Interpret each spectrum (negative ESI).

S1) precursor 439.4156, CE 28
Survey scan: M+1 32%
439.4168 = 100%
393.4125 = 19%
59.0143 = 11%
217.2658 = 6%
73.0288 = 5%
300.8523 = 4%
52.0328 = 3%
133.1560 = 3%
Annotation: Ion formula C28H55O3-; adduct and structure open. A better scan would help confirm this. Estimated probability 0.94. RT 496 s.
Annotated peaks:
  m/z 59.0143 C2H3O2-
  m/z 73.0288 C3H5O2-
  m/z 393.4125 C27H53O- (loss of CH2O2)
  m/z 439.4168 C28H55O3- precursor

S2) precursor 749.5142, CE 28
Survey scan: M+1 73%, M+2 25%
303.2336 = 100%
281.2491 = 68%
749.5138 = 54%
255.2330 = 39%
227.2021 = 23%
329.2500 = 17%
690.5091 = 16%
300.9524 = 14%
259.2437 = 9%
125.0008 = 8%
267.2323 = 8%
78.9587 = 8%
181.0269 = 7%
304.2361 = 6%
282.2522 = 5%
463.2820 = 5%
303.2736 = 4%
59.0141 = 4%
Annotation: [M-H]- of C43H75O8P; probably CCC=CCC=CCC=CCC=CCCCCCCC(=O)OC(COC(=O)CCCCCCCC=CCCCCCCCC)COP(=O)(O)OCC or a near isomer. Class: Glycerophospholipids. Estimated probability 0.88. RT 505 s.
Structure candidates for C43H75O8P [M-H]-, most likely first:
  CCC=CCC=CCC=CCC=CCCCCCCC(=O)OC(COC(=O)CCCCCCCC=CCCCCCCCC)COP(=O)(O)OCC, p=36%
  CCC=CCC=CCC=CCC=CCCCCCCC(=O)OC(COC(=O)CCCCCCCC=CCCCCCCCCC)COP(=O)(O)OC, p=6%
  none of these, p=58%
Annotated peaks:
  m/z 59.0141 C2H3O2-
  m/z 78.9587 O3P-
  m/z 125.0008 C2H6O4P-
  m/z 181.0269 C5H10O5P-
  m/z 227.2021 C14H27O2-
  m/z 255.2330 C16H31O2-
  m/z 259.2437 C19H31-
  m/z 267.2323 C17H31O2-
  m/z 281.2491 C18H33O2-
  m/z 303.2336 C20H31O2-
  m/z 329.2500 C22H33O2-
  m/z 463.2820 C23H44O7P-
  m/z 749.5138 C43H74O8P- precursor

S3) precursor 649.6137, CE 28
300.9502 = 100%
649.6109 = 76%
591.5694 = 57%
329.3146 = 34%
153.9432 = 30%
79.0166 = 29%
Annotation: Reads as inorganic or metal-containing ion. Estimated probability 0.65. RT 509 s.

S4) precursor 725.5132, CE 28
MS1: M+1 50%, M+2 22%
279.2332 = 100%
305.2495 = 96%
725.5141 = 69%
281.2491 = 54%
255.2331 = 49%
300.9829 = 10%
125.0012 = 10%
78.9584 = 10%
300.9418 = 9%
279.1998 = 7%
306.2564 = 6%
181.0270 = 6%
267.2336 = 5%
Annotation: Best ion formula, uncertain: C41H74O8P-. Another ion of the same compound would help confirm this. Estimated probability 0.75. RT 512 s.
Annotated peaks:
  m/z 78.9584 O3P-
  m/z 125.0012 C2H6O4P-
  m/z 181.0270 C5H10O5P-
  m/z 255.2331 C16H31O2-
  m/z 267.2336 C17H31O2-
  m/z 279.2332 C18H31O2-
  m/z 281.2491 C18H33O2-
  m/z 305.2495 C20H33O2-
  m/z 725.5141 C41H74O8P- precursor

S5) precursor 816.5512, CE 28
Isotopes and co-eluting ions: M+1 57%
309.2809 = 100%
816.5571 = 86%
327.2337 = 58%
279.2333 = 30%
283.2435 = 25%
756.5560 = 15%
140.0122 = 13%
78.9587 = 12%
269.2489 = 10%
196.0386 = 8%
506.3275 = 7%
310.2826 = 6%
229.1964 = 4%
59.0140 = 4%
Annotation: Tentatively the lipid PE 42:7 (C47H80NO8P, [M-H]-). Estimated probability 0.55. RT 521 s.
Annotated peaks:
  m/z 59.0140 C2H3O2-
  m/z 78.9587 O3P-
  m/z 140.0122 C2H7NO4P-
  m/z 196.0386 C5H11NO5P-
  m/z 229.1964 C17H25-
  m/z 269.2489 C17H33O2-
  m/z 279.2333 C18H31O2-
  m/z 283.2435 C21H31-
  m/z 309.2809 C20H37O2-
  m/z 327.2337 C22H31O2-
  m/z 816.5571 C47H79NO8P- precursor

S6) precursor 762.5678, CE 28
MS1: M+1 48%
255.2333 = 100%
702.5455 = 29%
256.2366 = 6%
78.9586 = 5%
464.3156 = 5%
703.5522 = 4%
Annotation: Likely formula C40H80NO7P ([M+HCOO]-, ion C41H81NO9P-). Class: Glycerophospholipids. Estimated probability 0.88. RT 532 s.
Annotated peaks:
  m/z 78.9586 O3P-
  m/z 255.2333 C16H31O2-
  m/z 464.3156 C23H47NO6P-
  m/z 702.5455 C39H77NO7P- (loss of C2H4O2)

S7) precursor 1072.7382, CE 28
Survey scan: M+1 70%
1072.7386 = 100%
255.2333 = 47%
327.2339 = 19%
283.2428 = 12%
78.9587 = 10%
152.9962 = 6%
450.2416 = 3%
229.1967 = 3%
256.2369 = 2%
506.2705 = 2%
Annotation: Likely formula C65H104NO9P ([M-H]-, ion C65H103NO9P-). Estimated probability 0.97. RT 540 s.
Structure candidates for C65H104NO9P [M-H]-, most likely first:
  CCC=CCC=CCC=CCC=CCC=CCC=CCCC(=O)NCCOP(=O)(O)OCC(COC(=O)CCCCCCCCCCCCCCC)OC(=O)CCC=CCC=CCC=CCC=CCC=CCC=CCC, p=30%
  CCC=CCC=CCC=CCC=CCC=CCC=CCCC(=O)NCCOP(=O)(O)OCC(COC(=O)CCC=CCC=CCC=CCC=CCC=CCC=CCC)OC(=O)CCCCCCCCCCCCCCC, p=13%
  none of these, p=57%
Annotated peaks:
  m/z 78.9587 O3P-
  m/z 152.9962 C3H6O5P-
  m/z 229.1967 C17H25-
  m/z 255.2333 C16H31O2-
  m/z 283.2428 C21H31-
  m/z 327.2339 C22H31O2-
  m/z 450.2416 C24H37NO5P-
  m/z 1072.7386 C65H103NO9P- precursor

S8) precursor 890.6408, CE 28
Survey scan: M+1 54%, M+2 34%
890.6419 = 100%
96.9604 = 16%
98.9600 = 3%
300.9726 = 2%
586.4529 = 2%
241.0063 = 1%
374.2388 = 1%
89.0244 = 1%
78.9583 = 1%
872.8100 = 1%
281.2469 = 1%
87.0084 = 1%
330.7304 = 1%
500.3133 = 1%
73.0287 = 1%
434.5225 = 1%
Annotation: Likely the lipid SHexCer 42:1;O2 (C48H93NO11S, [M-H]-). Estimated probability 0.89. RT 543 s.
Annotated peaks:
  m/z 73.0287 C3H5O2-
  m/z 87.0084 C3H3O3-
  m/z 89.0244 C3H5O3-
  m/z 96.9604 HO4S-
  m/z 374.2388 C19H36NO4S-
  m/z 586.4529 C33H64NO5S-
  m/z 890.6419 C48H92NO11S- precursor

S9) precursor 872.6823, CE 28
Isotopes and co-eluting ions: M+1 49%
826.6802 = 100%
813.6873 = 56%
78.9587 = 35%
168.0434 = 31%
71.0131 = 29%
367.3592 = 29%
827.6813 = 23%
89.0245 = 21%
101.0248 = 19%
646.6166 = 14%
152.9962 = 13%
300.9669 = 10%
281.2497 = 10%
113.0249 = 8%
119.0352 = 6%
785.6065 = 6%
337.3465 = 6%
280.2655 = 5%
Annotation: Likely formula C48H93NO9 ([M+HCOO]-, ion C49H94NO11-). Estimated probability 0.75. RT 564 s.
Annotated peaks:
  m/z 71.0131 C3H3O2-
  m/z 89.0245 C3H5O3-
  m/z 101.0248 C4H5O3-
  m/z 113.0249 C5H5O3-
  m/z 119.0352 C4H7O4-
  m/z 168.0434 C8H8O4-•
  m/z 280.2655 C18H34NO-
  m/z 281.2497 C18H33O2-
  m/z 367.3592 C24H47O2-
  m/z 646.6166 C42H80NO3-
  m/z 813.6873 C48H93O9- (loss of CHNO2)
  m/z 826.6802 C48H92NO9- (loss of CH2O2)

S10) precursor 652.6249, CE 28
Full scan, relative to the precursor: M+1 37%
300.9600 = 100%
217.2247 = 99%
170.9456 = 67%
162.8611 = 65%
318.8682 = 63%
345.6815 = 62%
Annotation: Reads as inorganic or metal-containing ion. Estimated probability 0.65. RT 574 s.

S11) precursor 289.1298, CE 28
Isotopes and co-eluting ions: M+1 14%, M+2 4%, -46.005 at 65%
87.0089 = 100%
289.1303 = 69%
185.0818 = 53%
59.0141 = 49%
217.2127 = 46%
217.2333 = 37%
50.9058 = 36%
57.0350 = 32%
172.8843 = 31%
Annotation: Best ion formula, uncertain: C13H21O7-. Estimated probability 0.58. RT 593 s.
Annotated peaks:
  m/z 57.0350 C3H5O-
  m/z 59.0141 C2H3O2-
  m/z 87.0089 C3H3O3-
  m/z 185.0818 C9H13O4-
  m/z 289.1303 C13H21O7- precursor

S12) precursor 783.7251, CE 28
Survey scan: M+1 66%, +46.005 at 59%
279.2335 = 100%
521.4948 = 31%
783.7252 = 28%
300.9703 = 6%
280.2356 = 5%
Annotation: Best ion formula, uncertain: C52H95O4-. Estimated probability 0.64. RT 593 s.
Structure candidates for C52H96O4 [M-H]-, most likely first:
  CCCCCC=CCC=CCCCCCCCC(=O)OC(=O)C(CCCCCCCCCCCCCCCC=O)CCCCCCCCCCCCCC(C)C, p=34%
  none of these, p=66%
Annotated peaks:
  m/z 279.2335 C18H31O2-
  m/z 521.4948 C34H65O3-
  m/z 783.7252 C52H95O4- precursor

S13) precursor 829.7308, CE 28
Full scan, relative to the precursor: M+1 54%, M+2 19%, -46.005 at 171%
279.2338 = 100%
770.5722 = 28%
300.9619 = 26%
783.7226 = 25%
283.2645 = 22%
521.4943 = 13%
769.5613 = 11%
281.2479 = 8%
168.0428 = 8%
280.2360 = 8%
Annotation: Best ion formula, uncertain: C53H97O6-. Estimated probability 0.89. RT 594 s.
Annotated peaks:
  m/z 279.2338 C18H31O2-
  m/z 281.2479 C18H33O2-
  m/z 283.2645 C18H35O2-
  m/z 521.4943 C34H65O3-
  m/z 783.7226 C52H95O4- (loss of CH2O2)

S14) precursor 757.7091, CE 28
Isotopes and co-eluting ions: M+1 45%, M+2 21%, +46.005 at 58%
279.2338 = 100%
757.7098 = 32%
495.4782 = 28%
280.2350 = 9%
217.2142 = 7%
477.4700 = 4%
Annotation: Likely formula C50H94O4 ([M-H]-, ion C50H93O4-). Class: Fatty Acyls. Estimated probability 0.82. RT 594 s.
Structure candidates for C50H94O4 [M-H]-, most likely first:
  32-[(9Z,12Z)-octadeca-9,12-dienoyl]oxydotriacontanoic acid, CCCCCC=CCC=CCCCCCCCC(=O)OCCCCCCCCCCCCCCCCCCCCCCCCCCCCCCCC(=O)O, p=14%
  none of these, p=86%
Annotated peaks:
  m/z 279.2338 C18H31O2-
  m/z 477.4700 C32H61O2-
  m/z 495.4782 C32H63O3-
  m/z 757.7098 C50H93O4- precursor

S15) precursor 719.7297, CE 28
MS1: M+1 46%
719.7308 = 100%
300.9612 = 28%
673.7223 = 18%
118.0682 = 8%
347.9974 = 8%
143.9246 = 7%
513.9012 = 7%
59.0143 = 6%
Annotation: Neutral losses: CH2O2 to 673.7223. Fragments with one fitting formula: 59.0143 C2H3O2-. Formula: undetermined. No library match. RT 595 s.

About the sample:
Organism: Mus musculus
Instrument: Thermo Q Exactive HF hybrid Orbitrap
Run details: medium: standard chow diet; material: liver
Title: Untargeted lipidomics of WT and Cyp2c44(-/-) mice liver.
